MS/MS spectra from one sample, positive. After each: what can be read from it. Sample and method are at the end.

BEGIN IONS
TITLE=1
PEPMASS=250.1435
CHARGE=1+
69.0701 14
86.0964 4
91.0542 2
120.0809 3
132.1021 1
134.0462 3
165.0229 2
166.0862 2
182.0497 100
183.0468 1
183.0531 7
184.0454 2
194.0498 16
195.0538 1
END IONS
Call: Composition C14H20NO3+; not identified further. This scan alone may not settle the call. Much of the strong signal is not assigned to this ion. tR 224 s.

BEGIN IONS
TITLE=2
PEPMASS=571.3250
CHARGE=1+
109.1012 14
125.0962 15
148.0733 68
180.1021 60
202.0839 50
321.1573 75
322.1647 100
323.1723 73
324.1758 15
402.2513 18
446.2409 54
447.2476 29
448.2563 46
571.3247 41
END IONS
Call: Best ion formula, uncertain: C32H44N4NaO4+. tR 224 s.
Fragment ions: 571.3247: C32H44N4NaO4+ (precursor); 448.2563: C25H35N3NaO3+; 446.2409: C25H33N3NaO3+; 402.2513: C24H33N3NaO+; 321.1573: C18H22N2NaO2+; 202.0839: C10H13NNaO2+; 180.1021: C10H14NO2+; 148.0733: C7H11NNaO+; 125.0962: C8H13O+; 109.1012: C8H13+

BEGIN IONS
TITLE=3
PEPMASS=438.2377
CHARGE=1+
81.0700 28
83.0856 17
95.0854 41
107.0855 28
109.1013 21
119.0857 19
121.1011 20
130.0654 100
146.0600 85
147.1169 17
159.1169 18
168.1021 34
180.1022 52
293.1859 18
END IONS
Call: Ion C25H32N3O4+, likely [M+H]+ of C25H31N3O4; structure open. This scan alone may not settle the call. tR 226 s.
Fragment ions: 293.1859: C16H25N2O3+; 180.1022: C10H14NO2+; 168.1021: C9H14NO2+; 159.1169: C12H15+; 147.1169: C11H15+; 146.0600: C9H8NO+; 130.0654: C9H8N+; 121.1011: C9H13+; 119.0857: C9H11+; 109.1013: C8H13+; 107.0855: C8H11+; 95.0854: C7H11+; 83.0856: C6H11+; 81.0700: C6H9+

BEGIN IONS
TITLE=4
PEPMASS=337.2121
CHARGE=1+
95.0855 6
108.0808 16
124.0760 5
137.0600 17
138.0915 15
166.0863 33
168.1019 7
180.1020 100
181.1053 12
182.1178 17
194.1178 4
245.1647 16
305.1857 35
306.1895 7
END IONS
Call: Neutral losses: CH4O to 305.1857. Ranked ion formulas (unconfirmed): C18H29N2O4+ (85% of fragment height). The first would be C18H28N2O4 as [M+H]+. Assuming C18H29N2O4+: fragments: 305.1857 C17H25N2O3+, 245.1647 C15H21N2O+, 182.1178 C10H16NO2+, 180.1020 C10H14NO2+, 168.1019 C9H14NO2+, 166.0863 C9H12NO2+, 138.0915 C8H12NO+, 137.0600 C8H9O2+, 124.0760 C7H10NO+, 108.0808 C7H10N+, 95.0855 C7H11+. tR 223 s.

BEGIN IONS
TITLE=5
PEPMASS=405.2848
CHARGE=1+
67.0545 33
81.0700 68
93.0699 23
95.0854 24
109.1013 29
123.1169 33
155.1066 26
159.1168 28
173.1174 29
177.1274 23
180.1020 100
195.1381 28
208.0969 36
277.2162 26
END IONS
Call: Composition C21H41O7+; not identified further. This ion alone may not settle the call. tR 227 s.
Fragment ions: 277.2162: C18H29O2+; 195.1381: C12H19O2+; 177.1274: C12H17O+; 173.1174: C9H17O3+; 159.1168: C12H15+; 155.1066: C9H15O2+; 123.1169: C9H15+; 109.1013: C8H13+; 95.0854: C7H11+; 93.0699: C7H9+; 81.0700: C6H9+; 67.0545: C5H7+

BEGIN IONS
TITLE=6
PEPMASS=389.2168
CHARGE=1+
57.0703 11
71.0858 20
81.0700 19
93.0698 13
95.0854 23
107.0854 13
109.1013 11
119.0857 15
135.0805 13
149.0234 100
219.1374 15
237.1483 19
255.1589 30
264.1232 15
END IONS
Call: Best ion formula, uncertain: C19H33O8+. tR 225 s.
Fragment ions: 255.1589: C14H23O4+; 237.1483: C14H21O3+; 149.0234: C8H5O3+; 135.0805: C9H11O+; 119.0857: C9H11+; 109.1013: C8H13+; 107.0854: C8H11+; 95.0854: C7H11+; 93.0698: C7H9+; 81.0700: C6H9+; 71.0858: C5H11+; 57.0703: C4H9+

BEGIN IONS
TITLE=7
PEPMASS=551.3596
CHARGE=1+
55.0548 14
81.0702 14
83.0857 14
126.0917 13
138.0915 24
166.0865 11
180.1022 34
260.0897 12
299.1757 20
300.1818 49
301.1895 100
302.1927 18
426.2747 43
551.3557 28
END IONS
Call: By mass alone: 166.0865 C9H12NO2+, 138.0915 C8H12NO+, 126.0917 C7H12NO+, 83.0857 C6H11+, 81.0702 C6H9+, 55.0548 C4H7+. tR 227 s.

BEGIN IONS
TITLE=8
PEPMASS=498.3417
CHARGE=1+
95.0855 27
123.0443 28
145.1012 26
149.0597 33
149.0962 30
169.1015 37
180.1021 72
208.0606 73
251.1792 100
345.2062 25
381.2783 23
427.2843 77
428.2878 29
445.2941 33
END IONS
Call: Best ion formula, uncertain: C27H48NO7+. Class: Steroids and steroid derivatives. tR 226 s.
Fragment ions: 445.2941: C27H41O5+ (2 H2O + NH3 lost); 427.2843: C27H39O4+ (H9NO3 lost); 381.2783: C26H37O2+; 251.1792: C19H23+; 208.0606: C10H10NO4+; 180.1021: C10H14NO2+; 169.1015: C13H13+; 149.0962: C10H13O+; 149.0597: C9H9O2+; 145.1012: C11H13+; 123.0443: C7H7O2+; 95.0855: C7H11+

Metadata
Sample origin: Homo sapiens
MS platform: Q Exactive
Study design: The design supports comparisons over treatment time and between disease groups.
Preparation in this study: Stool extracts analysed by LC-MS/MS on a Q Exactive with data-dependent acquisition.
Clinical group: Crohn's disease
Material: feces
Time: week 4
Dataset: Untargeted Metabolomics Samples UCSD
Accession: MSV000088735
